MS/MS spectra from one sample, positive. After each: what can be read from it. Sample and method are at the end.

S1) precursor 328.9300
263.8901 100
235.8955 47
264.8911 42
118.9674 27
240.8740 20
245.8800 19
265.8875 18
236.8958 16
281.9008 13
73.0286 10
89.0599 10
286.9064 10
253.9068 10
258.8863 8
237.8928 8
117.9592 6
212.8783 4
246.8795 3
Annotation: Likely inorganic or metal-containing ion. (p = 0.80). RT = 385 s

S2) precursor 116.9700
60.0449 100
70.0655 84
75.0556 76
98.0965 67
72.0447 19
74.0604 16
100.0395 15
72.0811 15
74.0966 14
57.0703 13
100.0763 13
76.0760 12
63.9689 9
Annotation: No confident formula. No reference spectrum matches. RT = 396 s

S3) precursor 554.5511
312.2893 100 C19H38NO2+
536.5413 16 C35H70NO2+ loss of H2O
284.2576 16 C17H34NO2+
74.0604 11 C3H8NO+
313.2935 6
316.3206 4 C19H42NO2+
71.0860 4 C5H11+
416.4998 4
340.3194 3
531.5757 3
145.0770 3
73.0290 3
70.0699 3
410.4923 3
385.7474 3
Annotation: A weak lead: Cer 35:0;O2, C35H71NO3, [M+H]+. (p = 0.64). RT = 418 s

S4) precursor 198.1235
139.0867 100 C7H11N2O+ loss of C2H5NO
111.0918 35 C6H11N2+ loss of C3H5NO2
74.0967 21 C4H12N+ loss of C5H4N2O2
139.0504 11 C6H7N2O2+ loss of C3H9N
115.9641 10
132.9906 10
100.0757 5 C5H10NO+ loss of C4H6N2O
51.9195 4
Annotation: Best ion formula, uncertain: C9H16N3O2+. (p = 0.89). RT = 424 s

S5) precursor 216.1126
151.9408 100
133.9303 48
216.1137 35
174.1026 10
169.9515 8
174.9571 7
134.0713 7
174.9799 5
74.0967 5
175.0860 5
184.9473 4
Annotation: Fragments with one fitting formula: 174.1026 C10H12N3+, 134.0713 C7H8N3+, 74.0967 C4H12N+. No confident formula. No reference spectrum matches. RT = 444 s

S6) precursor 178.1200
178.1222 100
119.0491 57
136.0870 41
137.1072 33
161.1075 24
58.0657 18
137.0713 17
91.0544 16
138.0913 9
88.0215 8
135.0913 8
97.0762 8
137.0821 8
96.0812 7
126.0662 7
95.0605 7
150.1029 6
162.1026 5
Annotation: Ion C11H16NO+, likely [M+H]+ of C11H15NO; structure open. RT = 451 s

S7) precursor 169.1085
126.1027 100 C6H12N3+ loss of HNCO
59.0609 85 C2H7N2+ loss of C5H6N2O
127.1232 63
109.0761 62 C6H9N2+ loss of CH4N2O
150.0664 55
110.0966 41
127.0865 39 C6H11N2O+ loss of CH2N2
126.0665 33 C5H8N3O+ loss of C2H5N
84.0557 31 C3H6N3+ loss of C4H7NO
110.0603 28 C6H8NO+ loss of CH5N3
111.0917 25 C6H11N2+ loss of CH2N2O
69.0703 22 C5H9+ loss of C2H4N4O
127.0615 22 C4H7N4O+ loss of C3H6
68.0499 22 C4H6N+ loss of C3H7N3O
126.0772 21
86.0966 13 C5H12N+ loss of C2HN3O
70.0655 13 C4H8N+ loss of C3H5N3O
83.0607 12 C4H7N2+ loss of C3H6N2O
Annotation: Ion C7H13N4O+, likely [M+H]+ of C7H12N4O; structure open. (p = 0.82). RT = 473 s

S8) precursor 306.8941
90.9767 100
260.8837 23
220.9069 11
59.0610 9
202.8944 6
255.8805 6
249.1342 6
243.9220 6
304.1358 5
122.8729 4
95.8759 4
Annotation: Likely inorganic or metal-containing ion. (p = 0.80). RT = 496 s

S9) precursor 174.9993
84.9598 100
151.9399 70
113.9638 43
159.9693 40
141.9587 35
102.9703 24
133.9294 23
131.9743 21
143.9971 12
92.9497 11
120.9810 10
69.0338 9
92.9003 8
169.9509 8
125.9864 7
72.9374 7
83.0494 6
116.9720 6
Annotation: Likely inorganic or metal-containing ion. (p = 0.80). RT = 503 s

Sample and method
Source given for the study: environmental samples
Mass spectrometer: Q Exactive
Preparation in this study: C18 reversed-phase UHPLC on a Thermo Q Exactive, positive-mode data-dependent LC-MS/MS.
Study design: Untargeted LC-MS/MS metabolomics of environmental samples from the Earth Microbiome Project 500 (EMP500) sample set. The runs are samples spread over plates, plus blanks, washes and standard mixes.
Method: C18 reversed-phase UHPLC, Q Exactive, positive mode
Study: EMP 500 Metabolomics
Tags: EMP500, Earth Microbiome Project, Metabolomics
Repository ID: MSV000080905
